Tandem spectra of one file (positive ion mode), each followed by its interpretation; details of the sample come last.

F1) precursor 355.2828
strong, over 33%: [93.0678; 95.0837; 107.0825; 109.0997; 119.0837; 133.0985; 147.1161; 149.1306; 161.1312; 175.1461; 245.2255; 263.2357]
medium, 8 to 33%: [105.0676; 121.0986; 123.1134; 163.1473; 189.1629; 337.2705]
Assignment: The ion is C21H39O4+. Retention 7.5 min.
Annotated peaks: 109.0997 C8H13+; 119.0837 C9H11+; 147.1161 C11H15+; 149.1306 C11H17+; 161.1312 C12H17+; 163.1473 C12H19+; 175.1461 C13H19+; 189.1629 C14H21+; 245.2255 C18H29+; 263.2357 C18H31O+ (loss of C3H8O3); 337.2705 C21H37O3+ (loss of H2O)

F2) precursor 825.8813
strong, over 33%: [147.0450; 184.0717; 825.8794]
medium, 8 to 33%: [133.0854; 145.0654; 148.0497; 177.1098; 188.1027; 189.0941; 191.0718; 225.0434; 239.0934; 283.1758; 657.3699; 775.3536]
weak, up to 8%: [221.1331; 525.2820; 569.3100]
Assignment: Fragments with one fitting formula: 133.0854 C6H13O3+. Retention 9.9 min.

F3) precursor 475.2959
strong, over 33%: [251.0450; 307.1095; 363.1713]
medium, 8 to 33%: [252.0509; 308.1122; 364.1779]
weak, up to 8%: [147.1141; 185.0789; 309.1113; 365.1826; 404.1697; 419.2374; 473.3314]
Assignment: Likely formula C28H43O4P ([M+H]+, ion C28H44O4P+). Retention 9.6 min.
Possible structures for C28H43O4P [M+H]+ (probability): 30% bis(2,4-ditert-butylphenyl) hydrogen phosphate, CC(C)(C)c1ccc(OP(=O)(O)Oc2ccc(C(C)(C)C)cc2C(C)(C)C)c(C(C)(C)C)c1; 7% bis(2,6-ditert-butylphenyl) hydrogen phosphate, CC(C)(C)c1cccc(C(C)(C)C)c1OP(=O)(O)Oc1c(C(C)(C)C)cccc1C(C)(C)C; 4% CC(C)(C)CC(C)(C)c1ccc(OP(=O)(O)Oc2ccc(C(C)(C)CC(C)(C)C)cc2)cc1; 3% bis(3,5-ditert-butylphenyl) hydrogen phosphate, CC(C)(C)c1cc(OP(=O)(O)Oc2cc(C(C)(C)C)cc(C(C)(C)C)c2)cc(C(C)(C)C)c1; 56% not listed
Annotated peaks: 251.0450 C12H12O4P+; 307.1095 C16H20O4P+; 363.1713 C20H28O4P+; 364.1779 C20H29O4P+•

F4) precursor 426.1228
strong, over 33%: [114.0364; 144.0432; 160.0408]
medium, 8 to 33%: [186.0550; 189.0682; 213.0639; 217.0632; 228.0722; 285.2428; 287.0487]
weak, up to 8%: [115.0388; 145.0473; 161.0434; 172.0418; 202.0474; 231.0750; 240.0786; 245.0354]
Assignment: No annotation. Retention 5.8 min.

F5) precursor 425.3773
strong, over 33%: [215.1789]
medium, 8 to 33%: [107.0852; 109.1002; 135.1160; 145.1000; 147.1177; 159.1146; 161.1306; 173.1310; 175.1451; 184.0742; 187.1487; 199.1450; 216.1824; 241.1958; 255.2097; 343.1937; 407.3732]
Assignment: Candidate ion formulas, none certain: C30H49O+, score 0.64. Under C30H49O+: main product ions: 255.2097 C19H27+, 215.1789 C16H23+, 173.1310 C13H17+, 161.1306 C12H17+, 145.1000 C11H13+, 135.1160 C10H15+, 109.1002 C8H13+, 107.0852 C8H11+. Retention 7.4 min.

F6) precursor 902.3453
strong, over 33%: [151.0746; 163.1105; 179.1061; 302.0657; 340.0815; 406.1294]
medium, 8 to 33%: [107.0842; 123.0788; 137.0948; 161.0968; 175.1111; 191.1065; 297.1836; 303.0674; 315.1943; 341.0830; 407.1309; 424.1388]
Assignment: Likely formula C44H55NO19 ([M+H]+, ion C44H56NO19+). Retention 5.6 min.
Annotated peaks: 107.0842 C8H11+; 123.0788 C8H11O+; 137.0948 C9H13O+; 151.0746 C9H11O2+; 163.1105 C11H15O+; 175.1111 C12H15O+; 179.1061 C11H15O2+; 191.1065 C12H15O2+; 297.1836 C20H25O2+; 302.0657 C15H12NO6+; 315.1943 C20H27O3+; 340.0815 C18H14NO6+

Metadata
Sample origin: Homo sapiens
Acquired on: maXis
Material: plasma
Dataset: S aureus infection biomarkers
Accession: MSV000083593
